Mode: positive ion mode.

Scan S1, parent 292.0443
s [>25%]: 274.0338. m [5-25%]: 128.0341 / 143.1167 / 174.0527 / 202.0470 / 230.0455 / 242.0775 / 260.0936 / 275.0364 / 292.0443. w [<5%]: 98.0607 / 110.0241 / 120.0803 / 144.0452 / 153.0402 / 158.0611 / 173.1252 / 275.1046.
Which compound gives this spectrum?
Losses from the precursor: H2O to 274.0338. Formula candidates: C13H10NO7+, score 0.89. If right, neutral C13H9NO7, [M+H]+. If C13H10NO7+: assigned ions: 274.0338 C13H8NO6+, 128.0341 C5H6NO3+. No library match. Elutes at 0.6 min.

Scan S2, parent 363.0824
s [>25%]: 136.0380 [C7H6NO2+] / 146.0224 / 164.0334 [C8H6NO3+] / 281.0542 [C15H9N2O4+] / 327.0607 [C16H11N2O6+] / 345.0723 / 363.0816 [C16H15N2O8+ precursor]. m [5-25%]: 108.0421 / 137.0394 / 154.0506 / 165.0328 / 299.0673 / 309.0490 [C16H9N2O5+] / 328.0644 / 346.0756. w [<5%]: 118.0279 [C7H4NO+] / 147.0249 / 174.0231 [C2H8NO8+].
Identity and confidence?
Ion formula probably C16H15N2O8+. Estimated probability 0.64. Elutes at 0.6 min.

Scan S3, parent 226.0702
s [>25%]: 135.0305 [C7H5NO2+•] / 153.0410 [C7H7NO3+•] / 162.0555. m [5-25%]: 106.0632 / 107.0354 / 134.0606 / 136.0374 / 154.0469 / 163.0590 / 180.0626 / 190.0892.
Identity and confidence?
Ion formula probably C10H12NO5+. This ion alone may not settle the call. Estimated probability 0.52. Elutes at 0.7 min.

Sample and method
Organism or sample type: Homo sapiens
MS platform: impact
Run details: treatment: surgery (ileocolonic resection or colectomy); clinical group: Crohn's disease; material: feces
Data set: SEED Grants - IBD Fecal
